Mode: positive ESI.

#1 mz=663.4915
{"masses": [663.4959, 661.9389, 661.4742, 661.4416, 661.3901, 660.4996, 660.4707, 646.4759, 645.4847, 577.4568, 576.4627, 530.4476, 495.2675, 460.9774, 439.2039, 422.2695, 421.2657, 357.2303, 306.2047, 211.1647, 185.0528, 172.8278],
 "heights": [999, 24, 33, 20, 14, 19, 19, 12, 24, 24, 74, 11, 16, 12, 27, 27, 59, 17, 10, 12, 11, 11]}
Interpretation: Ion formula probably C36H68N2NaO7+. This scan alone may not settle the call. Elutes at 9.2 min.

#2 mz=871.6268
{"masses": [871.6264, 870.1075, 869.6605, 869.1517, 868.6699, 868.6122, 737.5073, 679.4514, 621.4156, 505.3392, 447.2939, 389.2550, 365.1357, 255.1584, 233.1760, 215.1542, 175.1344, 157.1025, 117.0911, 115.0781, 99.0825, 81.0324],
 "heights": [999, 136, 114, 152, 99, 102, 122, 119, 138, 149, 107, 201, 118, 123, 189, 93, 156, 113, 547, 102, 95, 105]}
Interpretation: Fragments with one fitting formula: 157.1025 C12H13+. Elutes at 9.1 min.

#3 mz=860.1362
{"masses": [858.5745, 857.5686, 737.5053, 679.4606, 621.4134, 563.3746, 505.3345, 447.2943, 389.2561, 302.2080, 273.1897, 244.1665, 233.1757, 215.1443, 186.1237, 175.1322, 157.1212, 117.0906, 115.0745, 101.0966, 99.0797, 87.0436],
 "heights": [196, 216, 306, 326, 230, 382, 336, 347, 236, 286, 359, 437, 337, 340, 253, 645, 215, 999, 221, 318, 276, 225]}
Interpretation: Fragments with one fitting formula: 87.0436 C4H7O2+. Elutes at 9.2 min.

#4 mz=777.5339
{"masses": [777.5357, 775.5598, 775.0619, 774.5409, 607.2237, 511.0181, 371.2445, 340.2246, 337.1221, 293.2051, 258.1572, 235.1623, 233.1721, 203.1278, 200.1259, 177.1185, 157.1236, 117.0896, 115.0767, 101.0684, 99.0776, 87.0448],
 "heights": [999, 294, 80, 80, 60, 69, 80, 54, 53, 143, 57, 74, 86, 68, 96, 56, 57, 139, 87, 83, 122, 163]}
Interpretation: Fragments with one fitting formula: 157.1236 C9H17O2+, 115.0767 C6H11O2+, 87.0448 C4H7O2+. Elutes at 9.2 min.

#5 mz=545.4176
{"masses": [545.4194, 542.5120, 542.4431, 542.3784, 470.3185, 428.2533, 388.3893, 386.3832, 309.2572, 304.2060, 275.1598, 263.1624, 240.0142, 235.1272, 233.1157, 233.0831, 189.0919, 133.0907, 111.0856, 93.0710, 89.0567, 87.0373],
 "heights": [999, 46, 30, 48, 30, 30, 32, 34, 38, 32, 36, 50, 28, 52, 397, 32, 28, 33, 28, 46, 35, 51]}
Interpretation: Ion formula probably C34H57O5+. This scan alone may not settle the call. Elutes at 9.2 min.

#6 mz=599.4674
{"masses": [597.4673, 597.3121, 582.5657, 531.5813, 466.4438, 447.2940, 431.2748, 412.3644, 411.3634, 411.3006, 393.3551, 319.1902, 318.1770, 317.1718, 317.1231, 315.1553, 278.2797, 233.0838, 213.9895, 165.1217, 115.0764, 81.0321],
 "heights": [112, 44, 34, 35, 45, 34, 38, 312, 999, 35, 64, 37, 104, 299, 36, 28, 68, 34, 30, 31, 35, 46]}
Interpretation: Ion formula probably C38H63O5+. This scan alone may not settle the call. Elutes at 9.2 min.
Fragment ions: 393.3551: C29H45+; 411.3634: C29H47O+

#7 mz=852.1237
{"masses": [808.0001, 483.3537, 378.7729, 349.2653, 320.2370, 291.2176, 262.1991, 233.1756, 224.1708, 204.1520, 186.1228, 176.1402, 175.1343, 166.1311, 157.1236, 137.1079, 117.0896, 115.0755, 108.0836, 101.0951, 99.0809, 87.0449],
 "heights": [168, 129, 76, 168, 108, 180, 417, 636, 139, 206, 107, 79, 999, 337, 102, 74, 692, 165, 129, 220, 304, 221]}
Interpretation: Fragments with one fitting formula: 157.1236 C9H17O2+, 137.1079 C8H13N2+, 99.0809 C6H11O+, 87.0449 C4H7O2+. Elutes at 9.1 min.

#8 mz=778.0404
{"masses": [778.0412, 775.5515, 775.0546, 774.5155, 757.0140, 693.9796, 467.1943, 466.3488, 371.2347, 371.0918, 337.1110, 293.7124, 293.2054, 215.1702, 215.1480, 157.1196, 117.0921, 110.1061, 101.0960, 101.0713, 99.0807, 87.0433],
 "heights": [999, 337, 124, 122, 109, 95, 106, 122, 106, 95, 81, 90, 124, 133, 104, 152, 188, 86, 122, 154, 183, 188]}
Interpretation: Fragments with one fitting formula: 117.0921 C6H13O2+, 101.0713 C4H9N2O+. Elutes at 9.2 min.

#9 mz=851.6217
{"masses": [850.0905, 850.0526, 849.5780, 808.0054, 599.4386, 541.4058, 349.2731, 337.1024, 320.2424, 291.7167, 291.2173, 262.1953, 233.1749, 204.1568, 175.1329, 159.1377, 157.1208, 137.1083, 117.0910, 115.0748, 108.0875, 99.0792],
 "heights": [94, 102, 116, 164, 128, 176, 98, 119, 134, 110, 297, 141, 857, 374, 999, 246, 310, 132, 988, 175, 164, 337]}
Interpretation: Fragments with one fitting formula: 137.1083 C8H13N2+. Elutes at 9.1 min.

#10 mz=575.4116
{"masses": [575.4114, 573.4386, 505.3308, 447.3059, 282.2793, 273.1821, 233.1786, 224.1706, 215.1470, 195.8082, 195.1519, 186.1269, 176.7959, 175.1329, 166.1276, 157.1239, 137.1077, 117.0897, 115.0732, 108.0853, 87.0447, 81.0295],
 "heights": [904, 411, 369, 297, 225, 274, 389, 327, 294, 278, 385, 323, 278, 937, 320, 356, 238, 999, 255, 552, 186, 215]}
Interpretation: Fragments with one fitting formula: 137.1077 C8H13N2+, 87.0447 C4H7O2+. Elutes at 9.2 min.

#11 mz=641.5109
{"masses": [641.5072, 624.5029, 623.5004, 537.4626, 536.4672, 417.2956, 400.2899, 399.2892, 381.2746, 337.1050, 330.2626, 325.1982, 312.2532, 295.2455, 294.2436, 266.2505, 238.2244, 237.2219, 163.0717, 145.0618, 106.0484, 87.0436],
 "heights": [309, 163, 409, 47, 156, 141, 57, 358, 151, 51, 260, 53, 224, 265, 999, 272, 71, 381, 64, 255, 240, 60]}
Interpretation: Likely formula C36H68N2O7 ([M+H]+, ion C36H69N2O7+). Class: Carboxylic acids and derivatives. Elutes at 9.2 min.
Chance of each structure for C36H68N2O7 [M+H]+: Topostin D (D640), CCCCCCCCCCCCCC(CC(=O)NCC(=O)NC(CO)C(=O)O)OC(=O)CCCCCCCCCCCC(C)C 0.14; CC(C)CCCCCCCCCCCC(=O)OC(CCCCCCCCCCC(C)C)CC(=O)NCC(=O)NC(CO)C(=O)O 0.14; NAGlySer 15:0/16:0, CCCCCCCCCCCCCCC(=O)OC(CCCCCCCC)CCCCCCC(=O)NCC(=O)NC(CO)C(=O)O 0.04; other 0.68
Fragment ions: 87.0436: C4H7O2+; 145.0618: C5H9N2O3+; 163.0717: C5H11N2O4+; 237.2219: C16H29O+; 294.2436: C18H32NO2+; 312.2532: C18H34NO3+; 325.1982: C13H29N2O7+; 381.2746: C21H37N2O4+; 399.2892: C21H39N2O5+; 417.2956: C21H41N2O6+; 536.4672: C33H62NO4+; 537.4626: C32H61N2O4+; 623.5004: C36H67N2O6+; 641.5072: C36H69N2O7+ (precursor)

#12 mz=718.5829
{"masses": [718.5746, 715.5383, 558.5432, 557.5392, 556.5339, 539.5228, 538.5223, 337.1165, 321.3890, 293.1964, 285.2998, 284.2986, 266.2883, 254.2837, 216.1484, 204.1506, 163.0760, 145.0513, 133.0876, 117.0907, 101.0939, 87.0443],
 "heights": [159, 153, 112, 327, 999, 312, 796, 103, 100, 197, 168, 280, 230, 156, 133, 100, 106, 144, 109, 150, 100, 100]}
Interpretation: Tentatively the lipid HexCer 34:0;O3 (C40H79NO9, [M+H]+). Elutes at 9.1 min.
Fragment ions: 87.0443: C4H7O2+; 117.0907: C6H13O2+; 163.0760: C10H11O2+; 204.1506: C14H20O+•; 254.2837: C17H36N+; 293.1964: C14H29O6+; 538.5223: C34H68NO3+; 556.5339: C34H70NO4+

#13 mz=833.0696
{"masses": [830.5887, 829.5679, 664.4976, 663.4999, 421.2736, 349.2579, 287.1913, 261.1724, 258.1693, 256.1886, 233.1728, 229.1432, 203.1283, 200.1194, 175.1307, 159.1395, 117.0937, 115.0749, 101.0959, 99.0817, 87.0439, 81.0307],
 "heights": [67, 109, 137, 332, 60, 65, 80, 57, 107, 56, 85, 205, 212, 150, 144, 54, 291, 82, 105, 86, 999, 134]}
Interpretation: Fragments with one fitting formula: 99.0817 C6H11O+, 87.0439 C4H7O2+. Elutes at 9.2 min.

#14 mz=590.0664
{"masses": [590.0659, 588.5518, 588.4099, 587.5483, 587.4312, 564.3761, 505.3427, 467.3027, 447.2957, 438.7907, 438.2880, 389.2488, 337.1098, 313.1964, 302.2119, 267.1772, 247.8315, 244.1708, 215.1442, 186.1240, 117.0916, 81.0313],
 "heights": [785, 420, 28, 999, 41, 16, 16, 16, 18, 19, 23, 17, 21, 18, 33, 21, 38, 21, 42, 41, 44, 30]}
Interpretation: Likely inorganic or metal-containing ion. This scan alone may not settle the call. Elutes at 9.1 min.

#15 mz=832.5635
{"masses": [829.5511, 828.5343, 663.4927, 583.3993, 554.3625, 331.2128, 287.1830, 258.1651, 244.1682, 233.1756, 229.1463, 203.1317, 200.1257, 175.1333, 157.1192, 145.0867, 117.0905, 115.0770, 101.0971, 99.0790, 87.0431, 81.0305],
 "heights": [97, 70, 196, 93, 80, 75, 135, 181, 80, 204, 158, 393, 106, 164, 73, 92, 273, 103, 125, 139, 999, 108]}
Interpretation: Fragments with one fitting formula: 145.0867 C7H13O3+, 101.0971 C6H13O+. Elutes at 9.2 min.

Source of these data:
Source: Homo sapiens
Instrument: maXis
Material: feces
Study: Danone fermentation study
Repository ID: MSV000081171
